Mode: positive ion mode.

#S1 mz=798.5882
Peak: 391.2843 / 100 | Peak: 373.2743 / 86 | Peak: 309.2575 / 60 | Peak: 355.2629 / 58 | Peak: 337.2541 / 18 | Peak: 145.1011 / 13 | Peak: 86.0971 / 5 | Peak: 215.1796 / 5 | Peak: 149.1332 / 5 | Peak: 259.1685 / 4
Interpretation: [2M+NH4]+ of C24H38O4; probably 12-Ketolithocholic acid, CC(CCC(=O)O)C1CCC2C3CCC4CC(O)CCC4(C)C3CC(=O)C12C or a near isomer. Class: Steroids and steroid derivatives. This ion alone may not settle the call. Estimated probability 0.73. Elutes at 278 s.

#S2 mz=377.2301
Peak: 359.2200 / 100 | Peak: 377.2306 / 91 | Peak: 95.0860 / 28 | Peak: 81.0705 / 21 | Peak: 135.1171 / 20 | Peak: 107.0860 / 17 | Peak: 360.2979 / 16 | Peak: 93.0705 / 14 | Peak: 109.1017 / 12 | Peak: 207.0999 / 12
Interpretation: Neutral losses: H2O to 359.2200. Ion formula probably C20H34NaO5+. Estimated probability 0.88. Elutes at 255 s.
Candidates for C20H34O5 [M+Na]+, with the chance of each: 0.10 dinoprost, CCCCCC(O)C=CC1C(O)CC(O)C1CC=CCCCC(=O)O; 0.03 13,14-dihydro-15-keto-PGF2alpha (LMFA03010027), CCCCCC(=O)CCC1C(O)CC(O)C1CC=CCCCC(=O)O; 0.87 something else

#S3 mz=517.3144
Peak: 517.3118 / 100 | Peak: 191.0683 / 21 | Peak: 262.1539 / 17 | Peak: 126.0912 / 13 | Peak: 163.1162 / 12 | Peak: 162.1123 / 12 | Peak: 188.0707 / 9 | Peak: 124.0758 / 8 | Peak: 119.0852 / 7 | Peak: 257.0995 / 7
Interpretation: Ion formula probably C28H46NaO7+. This scan alone may not settle the call. Elutes at 243 s.

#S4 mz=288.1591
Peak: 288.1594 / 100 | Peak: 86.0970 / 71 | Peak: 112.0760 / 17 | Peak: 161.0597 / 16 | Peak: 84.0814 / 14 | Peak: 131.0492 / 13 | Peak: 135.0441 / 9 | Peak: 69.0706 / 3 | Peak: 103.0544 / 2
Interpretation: Tentatively Piperanine, O=C(C=CCCc1ccc2c(c1)OCO2)N1CCCCC1 or a related isomer (C17H21NO3, [M+H]+). Class: Benzodioxoles. Estimated probability 0.62. Elutes at 274 s.

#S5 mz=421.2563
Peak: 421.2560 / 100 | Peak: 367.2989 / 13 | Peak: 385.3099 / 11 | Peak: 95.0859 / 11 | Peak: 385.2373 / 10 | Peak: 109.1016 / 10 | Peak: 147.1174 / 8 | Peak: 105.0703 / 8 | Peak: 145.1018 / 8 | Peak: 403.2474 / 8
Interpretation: Neutral losses: H2O to 403.2474, 2 H2O to 385.2373. Ion formula probably C22H38NaO6+. Estimated probability 0.53. Elutes at 271 s.

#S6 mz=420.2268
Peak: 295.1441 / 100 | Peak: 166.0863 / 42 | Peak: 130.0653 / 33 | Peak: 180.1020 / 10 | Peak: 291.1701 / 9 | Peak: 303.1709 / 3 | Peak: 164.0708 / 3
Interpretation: Ion formula probably C25H30N3O3+. Estimated probability 0.61. Elutes at 248 s.

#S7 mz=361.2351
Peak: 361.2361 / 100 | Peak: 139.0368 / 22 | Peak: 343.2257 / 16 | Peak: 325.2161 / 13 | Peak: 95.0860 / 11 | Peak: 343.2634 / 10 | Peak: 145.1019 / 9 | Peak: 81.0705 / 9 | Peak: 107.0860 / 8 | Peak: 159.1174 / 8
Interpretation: Neutral losses: H2O to 343.2257. Ion formula probably C20H34NaO4+. Estimated probability 0.87. Elutes at 277 s.

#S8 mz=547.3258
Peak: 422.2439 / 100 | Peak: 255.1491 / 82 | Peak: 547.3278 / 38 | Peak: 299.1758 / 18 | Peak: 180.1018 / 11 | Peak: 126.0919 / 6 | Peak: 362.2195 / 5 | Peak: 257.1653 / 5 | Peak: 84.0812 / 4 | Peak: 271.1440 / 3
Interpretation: Ion formula probably C32H43N4O4+. This scan alone may not settle the call. Estimated probability 0.79. Elutes at 251 s.

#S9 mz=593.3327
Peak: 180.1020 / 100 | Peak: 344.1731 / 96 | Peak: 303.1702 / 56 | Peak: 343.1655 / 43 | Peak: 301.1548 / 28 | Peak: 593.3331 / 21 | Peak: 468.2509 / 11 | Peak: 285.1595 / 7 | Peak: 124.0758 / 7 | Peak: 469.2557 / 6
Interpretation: Tentatively Urobilinogen, CCC1=C(C)C(Cc2[nH]c(Cc3[nH]c(CC4NC(=O)C(C)=C4CC)c(C)c3CCC(=O)O)c(CCC(=O)O)c2C)NC1=O (C33H44N4O6, [M+H]+). Class: Tetrapyrroles and derivatives. Estimated probability 0.59. Elutes at 242 s.
Candidates for C33H44N4O6 [M+H]+, with the chance of each: 0.59 Urobilinogen, CCC1=C(C)C(Cc2[nH]c(Cc3[nH]c(CC4NC(=O)C(C)=C4CC)c(C)c3CCC(=O)O)c(CCC(=O)O)c2C)NC1=O; 0.05 CCC=C(C)C(Cc1[nH]c(C=C2N=C(CC3NC(=O)C(C)=C3CC)C(C)=C2CCC(=O)O)c(CCC(=O)O)c1C)NC=O; 0.36 something else

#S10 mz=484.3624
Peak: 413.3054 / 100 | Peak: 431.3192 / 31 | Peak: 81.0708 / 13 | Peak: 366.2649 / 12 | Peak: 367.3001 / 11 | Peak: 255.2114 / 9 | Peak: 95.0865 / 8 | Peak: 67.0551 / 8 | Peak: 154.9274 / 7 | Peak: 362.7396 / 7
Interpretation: [M+NH4]+ of C27H46O6; probably CC(CCCC(CO)C(=O)O)C1CCC2C3C(O)CC4CC(O)CCC4(C)C3CC(O)C12C or a near isomer. Class: Steroids and steroid derivatives. Estimated probability 0.71. Elutes at 269 s.
Candidates for C27H46O6 [M+NH4]+, with the chance of each: 0.13 CC(CCC(O)C(C)C(=O)O)C1CCC2C3C(O)CC4CC(O)CCC4(C)C3CC(O)C12C; 0.10 CC(CC(O)CC(C)C1CCC2C3C(O)CC4CC(O)CCC4(C)C3CC(O)C12C)C(=O)O; 0.06 CC(CCCC(C)C1CCC2C3C(O)C(O)C4CC(O)CCC4(C)C3CC(O)C12C)C(=O)O; 0.06 CC(CCCC(CO)C(=O)O)C1CCC2C3C(O)CC4CC(O)CCC4(C)C3CC(O)C12C; 0.04 CC(CCCC(C)C1CCC2C3C(O)CC4CC(O)C(O)CC4(C)C3CC(O)C12C)C(=O)O; 0.61 something else

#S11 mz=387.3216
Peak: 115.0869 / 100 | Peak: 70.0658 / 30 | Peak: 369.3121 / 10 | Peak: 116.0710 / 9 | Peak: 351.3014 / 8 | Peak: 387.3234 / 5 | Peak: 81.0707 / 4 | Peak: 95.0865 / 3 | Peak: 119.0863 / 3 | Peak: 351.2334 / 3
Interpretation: Neutral losses: H2O to 369.3121. Tentatively 3-hydroxyhexadecanoyl ornithine, CCCCCCCCCCCCCC(O)CC(=O)NC(CCCN)C(=O)O or a related isomer (C21H42N2O4, [M+H]+). Class: Carboxylic acids and derivatives. Estimated probability 0.55. Elutes at 275 s.
Candidates for C21H42N2O4 [M+H]+, with the chance of each: 0.55 3-hydroxyhexadecanoyl ornithine, CCCCCCCCCCCCCC(O)CC(=O)NC(CCCN)C(=O)O; 0.45 something else

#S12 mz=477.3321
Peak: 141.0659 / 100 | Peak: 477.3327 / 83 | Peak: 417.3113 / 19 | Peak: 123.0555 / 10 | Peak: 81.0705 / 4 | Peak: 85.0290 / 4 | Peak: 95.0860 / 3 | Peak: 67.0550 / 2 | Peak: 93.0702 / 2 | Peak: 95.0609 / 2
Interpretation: Neutral losses: C2H4O2 to 417.3113. Ion formula probably C27H45N2O5+. Estimated probability 0.81. Elutes at 271 s.

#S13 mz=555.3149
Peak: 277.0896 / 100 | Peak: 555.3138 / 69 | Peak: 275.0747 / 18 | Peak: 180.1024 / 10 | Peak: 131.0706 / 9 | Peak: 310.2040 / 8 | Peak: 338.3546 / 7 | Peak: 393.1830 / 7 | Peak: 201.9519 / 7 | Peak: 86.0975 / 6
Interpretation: Ion formula probably C27H48NaO10+. This scan alone may not settle the call. Estimated probability 0.52. Elutes at 258 s.

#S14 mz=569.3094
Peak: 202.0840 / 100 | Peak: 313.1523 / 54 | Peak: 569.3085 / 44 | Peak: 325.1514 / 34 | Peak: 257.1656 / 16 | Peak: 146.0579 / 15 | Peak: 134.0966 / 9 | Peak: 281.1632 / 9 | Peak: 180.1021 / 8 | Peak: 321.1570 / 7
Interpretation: Ion formula probably C32H42N4NaO4+. Estimated probability 0.66. Elutes at 257 s.

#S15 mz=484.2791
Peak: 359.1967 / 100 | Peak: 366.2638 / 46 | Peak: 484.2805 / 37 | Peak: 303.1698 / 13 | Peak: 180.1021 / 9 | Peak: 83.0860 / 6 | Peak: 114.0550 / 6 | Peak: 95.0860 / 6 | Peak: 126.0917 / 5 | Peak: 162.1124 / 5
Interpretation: Small ions: 114.0550 C5H8NO2+, 95.0860 C7H11+, 83.0860 C6H11+. No formula scored well. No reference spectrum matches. Elutes at 262 s.

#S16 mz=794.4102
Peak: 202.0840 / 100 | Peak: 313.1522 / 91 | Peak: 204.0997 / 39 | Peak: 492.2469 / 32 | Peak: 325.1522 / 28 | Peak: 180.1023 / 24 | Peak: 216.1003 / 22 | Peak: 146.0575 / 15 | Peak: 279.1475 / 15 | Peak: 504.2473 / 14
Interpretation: No formula scored well. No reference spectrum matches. Elutes at 256 s.

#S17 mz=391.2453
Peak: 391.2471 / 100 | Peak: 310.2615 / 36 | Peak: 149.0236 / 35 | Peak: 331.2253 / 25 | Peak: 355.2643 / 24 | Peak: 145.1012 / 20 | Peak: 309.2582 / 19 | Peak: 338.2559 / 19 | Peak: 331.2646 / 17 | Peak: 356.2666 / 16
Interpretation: Neutral losses: C2H4O2 to 331.2253. Ion formula probably C21H36NaO5+. Estimated probability 0.55. Elutes at 252 s.

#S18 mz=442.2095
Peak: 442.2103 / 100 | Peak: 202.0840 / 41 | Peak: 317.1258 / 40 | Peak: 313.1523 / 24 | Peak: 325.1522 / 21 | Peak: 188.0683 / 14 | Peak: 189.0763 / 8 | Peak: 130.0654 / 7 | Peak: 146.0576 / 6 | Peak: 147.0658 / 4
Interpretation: C25H29N3NaO3+; most likely C25H29N3O3 as [M+Na]+. No structure assigned. Estimated probability 0.78. Elutes at 248 s.

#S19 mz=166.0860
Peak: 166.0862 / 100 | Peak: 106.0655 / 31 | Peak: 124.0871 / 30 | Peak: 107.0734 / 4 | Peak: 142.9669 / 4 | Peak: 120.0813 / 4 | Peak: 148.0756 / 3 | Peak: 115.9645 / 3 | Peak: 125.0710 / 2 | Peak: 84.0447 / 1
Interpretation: Neutral losses: CH2O2 to 120.0813, C2H4O2 to 106.0655. Ion formula probably C9H12NO2+. May be an in-source fragment. Estimated probability 0.52. Elutes at 249 s.

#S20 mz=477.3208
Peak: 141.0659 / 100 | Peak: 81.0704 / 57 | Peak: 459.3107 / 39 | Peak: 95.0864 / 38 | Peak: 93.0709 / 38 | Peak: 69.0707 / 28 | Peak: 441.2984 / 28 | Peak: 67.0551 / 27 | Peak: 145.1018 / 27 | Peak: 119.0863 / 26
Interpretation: Neutral losses: H2O to 459.3107. Ion formula probably C28H45O6+. Estimated probability 0.88. Elutes at 278 s.
Candidates for C28H44O6 [M+H]+, with the chance of each: 0.07 C=C(CC(O)C(C)(O)C1CCC2(O)C3=CC(=O)C4CC(O)C(O)CC4(C)C3CCC12C)C(C)C; 0.05 CC=CC1OC(C(O)C=CC=C(C)CC(C)C=C(C)C=CC(O)CCCC(=O)O)CC(O)C1C; 0.88 something else

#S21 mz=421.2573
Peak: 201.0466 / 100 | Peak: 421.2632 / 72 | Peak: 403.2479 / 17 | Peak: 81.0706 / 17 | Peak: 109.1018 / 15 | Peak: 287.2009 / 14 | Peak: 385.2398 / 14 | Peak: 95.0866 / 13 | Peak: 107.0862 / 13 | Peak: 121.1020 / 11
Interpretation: Neutral losses: H2O to 403.2479. Small ions: 109.1018 C8H13+, 107.0862 C8H11+, 81.0706 C6H9+. No formula scored well. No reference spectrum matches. Elutes at 244 s.

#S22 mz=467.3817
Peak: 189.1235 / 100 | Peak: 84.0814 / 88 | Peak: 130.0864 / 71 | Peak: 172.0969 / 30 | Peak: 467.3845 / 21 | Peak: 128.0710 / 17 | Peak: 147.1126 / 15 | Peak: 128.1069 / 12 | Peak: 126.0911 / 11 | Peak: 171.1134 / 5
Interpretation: C27H51N2O4+; most likely C27H50N2O4 as [M+H]+. No structure assigned. Class: Carboxylic acids and derivatives. Estimated probability 0.90. Elutes at 277 s.

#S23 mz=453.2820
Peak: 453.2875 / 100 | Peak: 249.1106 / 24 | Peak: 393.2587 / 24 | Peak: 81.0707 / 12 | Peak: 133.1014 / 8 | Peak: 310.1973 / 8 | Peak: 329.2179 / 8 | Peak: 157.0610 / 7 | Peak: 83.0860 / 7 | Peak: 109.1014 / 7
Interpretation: Small ions: 157.0610 C6H9N2O3+, 133.1014 C10H13+, 81.0707 C6H9+. No formula scored well. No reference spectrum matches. Elutes at 240 s.

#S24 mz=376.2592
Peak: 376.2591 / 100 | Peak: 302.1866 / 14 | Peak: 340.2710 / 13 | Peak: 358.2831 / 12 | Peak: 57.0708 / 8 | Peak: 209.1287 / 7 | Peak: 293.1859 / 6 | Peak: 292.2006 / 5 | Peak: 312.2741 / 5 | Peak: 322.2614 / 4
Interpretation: Tentatively CC(C)(C)C(=O)Nc1cc(NC(=O)C(C)(C)C)cc(NC(=O)C(C)(C)C)c1 (C21H33N3O3, [M+H]+). Estimated probability 0.55. Elutes at 276 s.
Candidates for C21H33N3O3 [M+H]+, with the chance of each: 0.55 CC(C)(C)C(=O)Nc1cc(NC(=O)C(C)(C)C)cc(NC(=O)C(C)(C)C)c1; 0.45 something else

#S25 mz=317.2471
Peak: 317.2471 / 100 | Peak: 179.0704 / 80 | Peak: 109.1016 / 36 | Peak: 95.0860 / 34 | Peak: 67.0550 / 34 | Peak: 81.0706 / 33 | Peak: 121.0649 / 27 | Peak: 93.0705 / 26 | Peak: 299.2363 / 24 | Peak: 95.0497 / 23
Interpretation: Neutral losses: H2O to 299.2363. Ion formula C21H33O2+; adduct and structure open. Estimated probability 0.99. Elutes at 273 s.

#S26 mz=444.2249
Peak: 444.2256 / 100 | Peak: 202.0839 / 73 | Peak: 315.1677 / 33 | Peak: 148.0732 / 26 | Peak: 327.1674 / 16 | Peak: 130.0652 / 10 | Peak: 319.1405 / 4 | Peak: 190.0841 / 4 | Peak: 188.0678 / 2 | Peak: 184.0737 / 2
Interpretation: Ion formula probably C25H31N3NaO3+. Estimated probability 0.89. Elutes at 252 s.

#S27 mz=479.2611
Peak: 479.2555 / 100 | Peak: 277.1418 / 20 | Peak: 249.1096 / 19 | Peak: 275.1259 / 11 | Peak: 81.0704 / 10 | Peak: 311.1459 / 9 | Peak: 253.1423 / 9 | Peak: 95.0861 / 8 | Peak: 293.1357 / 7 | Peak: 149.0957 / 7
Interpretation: Small ions: 95.0861 C7H11+, 81.0704 C6H9+. No formula scored well. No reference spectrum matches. Elutes at 250 s.

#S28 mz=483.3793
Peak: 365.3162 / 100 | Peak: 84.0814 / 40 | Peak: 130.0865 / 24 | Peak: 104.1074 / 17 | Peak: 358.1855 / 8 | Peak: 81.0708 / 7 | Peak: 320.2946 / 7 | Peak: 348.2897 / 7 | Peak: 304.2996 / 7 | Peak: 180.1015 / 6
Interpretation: Small ions: 130.0865 C6H12NO2+, 104.1074 C5H14NO+, 84.0814 C5H10N+. Possible markers: 104.1074 (choline), 84.0814 (lysine or pipecolate immonium). Candidate ion formulas, none certain: C27H51N2O5+ (score 0.71, explains 71%). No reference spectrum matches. Elutes at 243 s.

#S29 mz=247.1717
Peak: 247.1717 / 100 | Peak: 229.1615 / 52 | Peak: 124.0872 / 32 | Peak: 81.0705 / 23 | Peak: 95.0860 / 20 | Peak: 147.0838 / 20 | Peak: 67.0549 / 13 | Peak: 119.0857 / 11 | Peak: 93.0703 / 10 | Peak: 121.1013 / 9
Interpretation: The ion at 124.0872 would be the monomer if this is a proton-bound dimer. Neutral losses: H2O to 229.1615. Small ions: 95.0860 C7H11+, 81.0705 C6H9+, 67.0549 C5H7+. No formula scored well. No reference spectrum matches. Elutes at 240 s.

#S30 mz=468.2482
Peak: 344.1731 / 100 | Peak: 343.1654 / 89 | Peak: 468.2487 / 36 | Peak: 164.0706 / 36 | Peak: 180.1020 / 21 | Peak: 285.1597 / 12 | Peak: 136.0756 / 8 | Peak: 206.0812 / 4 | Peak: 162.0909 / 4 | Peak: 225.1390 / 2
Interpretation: Candidate ion formulas, none certain: C26H34N3O5+ (score 0.14, explains 86%). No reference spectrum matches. Elutes at 260 s.

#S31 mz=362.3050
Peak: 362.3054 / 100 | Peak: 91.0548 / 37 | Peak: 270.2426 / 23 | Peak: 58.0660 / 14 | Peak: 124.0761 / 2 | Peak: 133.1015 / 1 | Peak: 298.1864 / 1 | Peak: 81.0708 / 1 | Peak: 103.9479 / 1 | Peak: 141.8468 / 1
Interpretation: [M]+ of C23H40NO2; probably C[N+](C)(CCCCCCCCCCCCCC(=O)O)Cc1ccccc1 or a near isomer. Class: Benzene and substituted derivatives. Estimated probability 0.76. Elutes at 257 s.
Candidates for C23H40NO2 [M]+, with the chance of each: 0.76 C[N+](C)(CCCCCCCCCCCCCC(=O)O)Cc1ccccc1; 0.24 something else

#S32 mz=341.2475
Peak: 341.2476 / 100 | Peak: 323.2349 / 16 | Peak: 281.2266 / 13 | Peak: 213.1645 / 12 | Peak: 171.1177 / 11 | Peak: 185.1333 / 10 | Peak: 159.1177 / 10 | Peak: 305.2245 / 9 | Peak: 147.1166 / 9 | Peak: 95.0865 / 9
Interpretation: Neutral losses: C2H4O2 to 281.2266. C23H33O2+; most likely C23H36O4 as [M+H-2H2O]+. No structure assigned. Class: Steroids and steroid derivatives. Estimated probability 0.83. Elutes at 238 s.
Candidates for C23H36O4 [M+H-2H2O]+, with the chance of each: 0.08 CC(CC(=O)O)C1CCC2C3C=CC4CC(O)CCC4(C)C3CC(O)C12C; 0.03 CC(CC(=O)O)C1C=CC2C3C(O)CC4CC(O)CCC4(C)C3CCC12C (in silico); 0.89 something else

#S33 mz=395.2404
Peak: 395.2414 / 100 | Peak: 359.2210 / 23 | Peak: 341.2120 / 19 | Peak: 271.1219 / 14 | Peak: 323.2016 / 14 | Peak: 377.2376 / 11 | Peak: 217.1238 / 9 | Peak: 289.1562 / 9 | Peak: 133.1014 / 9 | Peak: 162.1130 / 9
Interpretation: Neutral losses: 2 H2O to 359.2210. Ion formula probably C20H36NaO6+. Elutes at 241 s.

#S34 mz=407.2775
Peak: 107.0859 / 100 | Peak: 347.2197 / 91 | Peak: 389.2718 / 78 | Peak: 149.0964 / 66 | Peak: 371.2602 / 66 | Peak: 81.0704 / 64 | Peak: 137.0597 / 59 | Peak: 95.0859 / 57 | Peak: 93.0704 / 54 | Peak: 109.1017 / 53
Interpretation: Ion formula probably C24H39O5+. Estimated probability 0.55. Elutes at 279 s.

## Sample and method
Species: Homo sapiens
Instrument: Q Exactive
Sample: method: C18 reverse phase, ESI positive, Q Exactive; clinical group: rheumatoid arthritis; material: feces; time: visit T2; extract: methanol-water (1:1); treatment: anti-inflammatory diet
Dataset: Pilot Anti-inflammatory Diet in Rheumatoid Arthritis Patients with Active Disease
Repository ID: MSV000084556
